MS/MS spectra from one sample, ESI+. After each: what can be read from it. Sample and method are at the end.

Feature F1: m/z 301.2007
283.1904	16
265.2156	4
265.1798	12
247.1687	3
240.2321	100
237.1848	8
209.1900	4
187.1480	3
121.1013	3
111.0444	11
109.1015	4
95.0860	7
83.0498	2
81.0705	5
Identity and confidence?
Likely formula C16H28O5 ([M+H]+, ion C16H29O5+). Some main peaks are unassigned, so the spectrum may be mixed. RT 531 s.

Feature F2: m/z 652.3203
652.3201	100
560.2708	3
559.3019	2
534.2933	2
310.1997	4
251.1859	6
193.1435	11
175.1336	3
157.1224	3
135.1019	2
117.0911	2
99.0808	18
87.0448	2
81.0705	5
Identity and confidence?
By mass alone: 157.1224 C9H17O2+, 135.1019 C6H15O3+, 117.0911 C6H13O2+, 99.0808 C6H11O+, 81.0705 C6H9+. No formula scored well. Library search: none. RT 533 s.

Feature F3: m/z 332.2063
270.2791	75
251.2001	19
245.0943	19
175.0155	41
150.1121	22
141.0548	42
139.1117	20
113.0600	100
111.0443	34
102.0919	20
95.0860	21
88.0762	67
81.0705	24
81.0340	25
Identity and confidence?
Ion formula probably C16H30NO6+. The call may need more than this one scan. (p = 0.52). RT 535 s.
Assigned peaks: 150.1121: C6H16NO3+ (loss of C10H14O3); 141.0548: C7H9O3+ (loss of C9H21NO3); 139.1117: C9H15O+ (loss of C7H15NO5); 113.0600: C6H9O2+; 111.0443: C6H7O2+; 102.0919: C5H12NO+; 95.0860: C7H11+; 88.0762: C4H10NO+; 81.0705: C6H9+; 81.0340: C5H5O+

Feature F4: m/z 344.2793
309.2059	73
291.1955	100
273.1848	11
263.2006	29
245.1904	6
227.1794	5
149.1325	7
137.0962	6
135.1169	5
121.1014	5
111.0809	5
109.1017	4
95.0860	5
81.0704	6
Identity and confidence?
By mass alone: 137.0962 C9H13O+, 111.0809 C7H11O+, 81.0704 C6H9+. No formula scored well. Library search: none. RT 549 s.

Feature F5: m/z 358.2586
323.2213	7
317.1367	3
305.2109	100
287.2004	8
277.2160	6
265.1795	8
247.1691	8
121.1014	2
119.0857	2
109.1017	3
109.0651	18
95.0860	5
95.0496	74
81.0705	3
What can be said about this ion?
Likely formula C19H32O5 ([M+NH4]+, ion C19H36NO5+). RT 551 s.

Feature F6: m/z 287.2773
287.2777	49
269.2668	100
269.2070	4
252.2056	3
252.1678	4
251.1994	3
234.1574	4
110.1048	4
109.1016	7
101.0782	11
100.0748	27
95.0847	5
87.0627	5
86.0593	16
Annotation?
Ion formula probably C17H36NO2+. What was isolated is the M+1 isotope of that ion. RT 552 s.

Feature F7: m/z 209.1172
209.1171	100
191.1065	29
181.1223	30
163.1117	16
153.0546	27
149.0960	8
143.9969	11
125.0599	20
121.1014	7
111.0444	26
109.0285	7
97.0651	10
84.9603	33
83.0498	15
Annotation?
Ion formula C12H17O3+; adduct and structure open. (p = 0.99). RT 554 s.
Assigned peaks: 209.1171: C12H17O3+ precursor; 191.1065: C12H15O2+ (loss of H2O); 181.1223: C11H17O2+ (loss of CO); 163.1117: C11H15O+ (loss of CH2O2); 153.0546: C8H9O3+ (loss of C4H8); 149.0960: C10H13O+ (loss of C2H4O2); 125.0599: C7H9O2+ (loss of C5H8O); 111.0444: C6H7O2+ (loss of C6H10O); 109.0285: C6H5O2+ (loss of C6H12O); 97.0651: C6H9O+ (loss of C6H8O2); 83.0498: C5H7O+ (loss of C7H10O2)

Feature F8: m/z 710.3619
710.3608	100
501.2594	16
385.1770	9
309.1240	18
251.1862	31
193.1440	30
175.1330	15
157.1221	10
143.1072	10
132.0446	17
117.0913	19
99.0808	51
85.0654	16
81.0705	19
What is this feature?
By mass alone: 143.1072 C8H15O2+, 117.0913 C6H13O2+, 99.0808 C6H11O+, 85.0654 C5H9O+, 81.0705 C6H9+. Tentative formulas, best first: C36H53N3NaO10+ (96% of fragment height). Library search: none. RT 555 s.

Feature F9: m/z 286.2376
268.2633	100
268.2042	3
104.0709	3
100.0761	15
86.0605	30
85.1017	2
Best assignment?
Ion formula probably C16H32NO3+. Some main peaks are unassigned, so the spectrum may be mixed. RT 556 s.

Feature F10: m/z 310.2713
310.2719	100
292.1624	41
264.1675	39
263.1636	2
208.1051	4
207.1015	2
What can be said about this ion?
Ion formula C17H37NNaO2+; adduct and structure open. This ion alone may not settle the call. RT 558 s.

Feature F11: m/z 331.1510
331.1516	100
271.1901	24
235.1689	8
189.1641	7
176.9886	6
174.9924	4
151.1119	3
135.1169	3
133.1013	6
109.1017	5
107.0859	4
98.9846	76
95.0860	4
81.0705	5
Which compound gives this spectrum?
By mass alone: 133.1013 C10H13+, 109.1017 C8H13+, 107.0859 C8H11+, 81.0705 C6H9+. No formula scored well. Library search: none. RT 558 s.

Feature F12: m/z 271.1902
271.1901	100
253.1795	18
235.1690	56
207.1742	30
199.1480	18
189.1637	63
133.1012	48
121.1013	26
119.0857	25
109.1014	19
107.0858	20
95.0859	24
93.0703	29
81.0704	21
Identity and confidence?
Likely formula C15H26O4 ([M+H]+, ion C15H27O4+). Likely class: Fatty Acyls. (p = 0.86). RT 559 s.
Assigned peaks: 271.1901: C15H27O4+ precursor; 253.1795: C15H25O3+ (loss of H2O); 235.1690: C15H23O2+ (loss of 2 H2O); 207.1742: C14H23O+ (loss of CH2O2 + H2O); 199.1480: C15H19+ (loss of H8O4); 189.1637: C14H21+ (loss of CH6O4); 133.1012: C10H13+ (loss of C5H14O4); 119.0857: C9H11+ (loss of C6H16O4); 109.1014: C8H13+ (loss of C7H14O4); 107.0858: C8H11+ (loss of C7H16O4); 95.0859: C7H11+ (loss of C8H16O4); 93.0703: C7H9+ (loss of C8H18O4); 81.0704: C6H9+ (loss of C9H18O4)

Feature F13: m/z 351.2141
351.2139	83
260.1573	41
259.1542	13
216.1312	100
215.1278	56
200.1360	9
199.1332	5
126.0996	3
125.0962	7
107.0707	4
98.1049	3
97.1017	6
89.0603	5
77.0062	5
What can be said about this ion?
Ion formula C18H32NaO5+; adduct and structure open. This ion alone may not settle the call. RT 565 s.

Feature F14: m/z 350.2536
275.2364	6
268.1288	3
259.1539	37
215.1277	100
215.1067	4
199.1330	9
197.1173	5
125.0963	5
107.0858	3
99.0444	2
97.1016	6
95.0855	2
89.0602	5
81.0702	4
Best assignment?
Ion formula C17H36NO6+; adduct and structure open. Some main peaks are unassigned, so the spectrum may be mixed. RT 567 s.

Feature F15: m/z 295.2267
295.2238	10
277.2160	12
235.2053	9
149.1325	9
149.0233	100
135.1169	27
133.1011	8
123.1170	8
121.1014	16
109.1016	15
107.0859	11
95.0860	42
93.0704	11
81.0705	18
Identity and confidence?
Ion formula C18H31O3+; adduct and structure open. (p = 1.00). RT 572 s.
Assigned peaks: 277.2160: C18H29O2+ (loss of H2O); 235.2053: C16H27O+ (loss of C2H4O2); 149.1325: C11H17+ (loss of C7H14O3); 135.1169: C10H15+ (loss of C8H16O3); 133.1011: C10H13+ (loss of C8H18O3); 123.1170: C9H15+ (loss of C9H16O3); 109.1016: C8H13+ (loss of C10H18O3); 107.0859: C8H11+ (loss of C10H20O3); 95.0860: C7H11+; 93.0704: C7H9+; 81.0705: C6H9+

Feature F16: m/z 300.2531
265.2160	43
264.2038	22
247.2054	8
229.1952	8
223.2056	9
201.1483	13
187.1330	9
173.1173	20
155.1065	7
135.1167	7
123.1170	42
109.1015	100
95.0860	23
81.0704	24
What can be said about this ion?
Likely formula C17H30O3 ([M+NH4]+, ion C17H34NO3+). (p = 0.87). RT 572 s.
Assigned peaks: 265.2160: C17H29O2+ (loss of H2O + NH3); 247.2054: C17H27O+ (loss of 2 H2O + NH3); 229.1952: C17H25+ (loss of H9NO3); 223.2056: C15H27O+ (loss of C2H7NO2); 201.1483: C11H21O3+ (loss of C6H13N); 187.1330: C10H19O3+ (loss of C7H15N); 173.1173: C9H17O3+ (loss of C8H17N); 155.1065: C9H15O2+ (loss of C8H19NO); 135.1167: C10H15+ (loss of C7H19NO3); 123.1170: C9H15+ (loss of C8H19NO3); 109.1015: C8H13+ (loss of C9H21NO3); 95.0860: C7H11+; 81.0704: C6H9+

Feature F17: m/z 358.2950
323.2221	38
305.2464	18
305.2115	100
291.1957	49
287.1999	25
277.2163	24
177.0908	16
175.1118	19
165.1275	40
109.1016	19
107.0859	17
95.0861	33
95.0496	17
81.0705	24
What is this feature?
By mass alone: 109.1016 C8H13+, 107.0859 C8H11+, 95.0861 C7H11+, 95.0496 C6H7O+, 81.0705 C6H9+. No formula scored well. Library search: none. RT 573 s.

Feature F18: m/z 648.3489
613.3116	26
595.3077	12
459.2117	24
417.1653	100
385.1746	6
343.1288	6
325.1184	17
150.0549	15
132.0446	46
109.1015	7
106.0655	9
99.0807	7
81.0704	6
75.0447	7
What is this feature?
By mass alone: 150.0549 C8H8NO2+, 109.1015 C8H13+, 106.0655 C7H8N+, 99.0807 C6H11O+, 81.0704 C6H9+, 75.0447 C3H7O2+. Tentative formulas, best first: C33H50N3O10+ (85% of fragment height). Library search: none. RT 573 s.

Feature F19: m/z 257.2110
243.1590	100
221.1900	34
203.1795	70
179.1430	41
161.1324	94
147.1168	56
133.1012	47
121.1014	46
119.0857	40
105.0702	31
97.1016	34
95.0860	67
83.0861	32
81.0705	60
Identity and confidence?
Ion formula C15H29O3+; adduct and structure open. (p = 1.00). RT 574 s.
Assigned peaks: 221.1900: C15H25O+ (loss of 2 H2O); 203.1795: C15H23+ (loss of 3 H2O); 179.1430: C12H19O+ (loss of C3H10O2); 161.1324: C12H17+ (loss of C3H12O3); 133.1012: C10H13+ (loss of C5H16O3); 119.0857: C9H11+ (loss of C6H18O3); 105.0702: C8H9+ (loss of C7H20O3); 97.1016: C7H13+ (loss of C8H16O3); 95.0860: C7H11+ (loss of C8H18O3); 83.0861: C6H11+ (loss of C9H18O3); 81.0705: C6H9+ (loss of C9H20O3)

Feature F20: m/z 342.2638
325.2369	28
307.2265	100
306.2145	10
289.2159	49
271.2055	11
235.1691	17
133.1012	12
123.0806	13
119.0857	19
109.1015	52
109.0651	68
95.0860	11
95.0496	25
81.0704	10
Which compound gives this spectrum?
Likely formula C19H32O4 ([M+NH4]+, ion C19H36NO4+). (p = 0.92). RT 574 s.
Assigned peaks: 271.2055: C19H27O+ (loss of H9NO3); 133.1012: C10H13+; 123.0806: C8H11O+; 119.0857: C9H11+; 109.1015: C8H13+; 109.0651: C7H9O+; 95.0860: C7H11+; 95.0496: C6H7O+; 81.0704: C6H9+

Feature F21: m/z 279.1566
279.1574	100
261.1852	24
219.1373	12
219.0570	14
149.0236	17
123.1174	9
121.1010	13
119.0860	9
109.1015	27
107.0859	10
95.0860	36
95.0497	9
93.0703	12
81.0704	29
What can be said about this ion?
Likely formula C14H24O4 ([M+Na]+, ion C14H24NaO4+). (p = 0.89). RT 576 s.
Assigned peaks: 279.1574: C14H24NaO4+ precursor; 123.1174: C9H15+ (loss of C5H9NaO4); 119.0860: C9H11+ (loss of C5H13NaO4); 109.1015: C8H13+ (loss of C6H11NaO4); 107.0859: C8H11+ (loss of C6H13NaO4); 95.0860: C7H11+ (loss of C7H13NaO4); 95.0497: C6H7O+ (loss of C8H17NaO3); 93.0703: C7H9+ (loss of C7H15NaO4); 81.0704: C6H9+ (loss of C8H15NaO4)

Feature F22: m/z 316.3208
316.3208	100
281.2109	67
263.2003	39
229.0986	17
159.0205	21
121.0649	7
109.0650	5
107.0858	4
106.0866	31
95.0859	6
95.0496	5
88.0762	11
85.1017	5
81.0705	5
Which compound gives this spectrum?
Ion formula C19H42NO2+; adduct and structure open. Some main peaks are unassigned, so the spectrum may be mixed. RT 576 s.

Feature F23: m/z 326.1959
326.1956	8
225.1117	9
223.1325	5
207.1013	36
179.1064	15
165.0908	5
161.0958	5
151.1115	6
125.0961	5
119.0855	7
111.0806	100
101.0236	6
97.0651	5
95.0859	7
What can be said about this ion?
Likely formula C17H24O5 ([M+NH4]+, ion C17H28NO5+). (p = 0.80). RT 584 s.
Assigned peaks: 326.1956: C17H28NO5+ precursor; 207.1013: C12H15O3+ (loss of C5H13NO2); 179.1064: C11H15O2+ (loss of C6H13NO3); 165.0908: C10H13O2+ (loss of C7H15NO3); 161.0958: C11H13O+ (loss of C6H15NO4); 151.1115: C10H15O+ (loss of C7H13NO4); 125.0961: C8H13O+; 119.0855: C9H11+; 111.0806: C7H11O+; 101.0236: C4H5O3+; 97.0651: C6H9O+; 95.0859: C7H11+

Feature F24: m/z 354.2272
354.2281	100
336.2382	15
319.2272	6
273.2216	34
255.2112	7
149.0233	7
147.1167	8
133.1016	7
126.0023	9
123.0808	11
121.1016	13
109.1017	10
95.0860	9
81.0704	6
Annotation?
Ion formula probably C19H32NO5+. This ion alone may not settle the call. (p = 0.59). RT 584 s.
Assigned peaks: 354.2281: C19H32NO5+ precursor; 149.0233: C8H5O3+; 147.1167: C11H15+; 133.1016: C10H13+; 123.0808: C8H11O+; 109.1017: C8H13+; 95.0860: C7H11+; 81.0704: C6H9+

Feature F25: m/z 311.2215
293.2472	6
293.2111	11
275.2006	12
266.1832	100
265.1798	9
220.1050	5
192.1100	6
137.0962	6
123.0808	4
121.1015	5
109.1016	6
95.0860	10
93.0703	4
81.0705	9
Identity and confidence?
Ion formula C18H31O4+; adduct and structure open. Some main peaks are unassigned, so the spectrum may be mixed. RT 585 s.

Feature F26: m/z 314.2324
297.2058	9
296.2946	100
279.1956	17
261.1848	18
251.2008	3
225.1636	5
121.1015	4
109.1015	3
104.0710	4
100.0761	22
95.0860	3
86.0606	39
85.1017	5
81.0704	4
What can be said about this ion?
Ion formula probably C17H32NO4+. RT 587 s.

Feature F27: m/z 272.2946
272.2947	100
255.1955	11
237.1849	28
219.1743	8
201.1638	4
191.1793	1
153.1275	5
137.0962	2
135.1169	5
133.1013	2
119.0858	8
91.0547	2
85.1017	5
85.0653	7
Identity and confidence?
By mass alone: 85.1017 C6H13+. No formula scored well. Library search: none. RT 589 s.

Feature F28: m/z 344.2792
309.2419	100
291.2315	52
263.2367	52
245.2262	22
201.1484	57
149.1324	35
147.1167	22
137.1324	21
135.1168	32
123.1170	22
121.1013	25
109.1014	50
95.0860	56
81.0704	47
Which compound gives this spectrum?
Likely formula C19H34O4 ([M+NH4]+, ion C19H38NO4+). (p = 0.95). RT 590 s.
Assigned peaks: 263.2367: C18H31O+ (loss of CH7NO3); 245.2262: C18H29+ (loss of CH9NO4); 201.1484: C11H21O3+ (loss of C8H17NO); 149.1324: C11H17+ (loss of C8H21NO4); 147.1167: C11H15+ (loss of C8H23NO4); 137.1324: C10H17+; 135.1168: C10H15+; 123.1170: C9H15+; 109.1014: C8H13+; 95.0860: C7H11+; 81.0704: C6H9+

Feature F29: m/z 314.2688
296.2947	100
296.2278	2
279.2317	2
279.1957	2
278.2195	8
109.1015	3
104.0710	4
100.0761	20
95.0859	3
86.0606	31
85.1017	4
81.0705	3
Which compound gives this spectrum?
Ion formula probably C18H36NO3+. This ion alone may not settle the call. Some main peaks are unassigned, so the spectrum may be mixed. RT 592 s.

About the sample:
Acquired on: Q Exactive
Run type: blank
Dataset: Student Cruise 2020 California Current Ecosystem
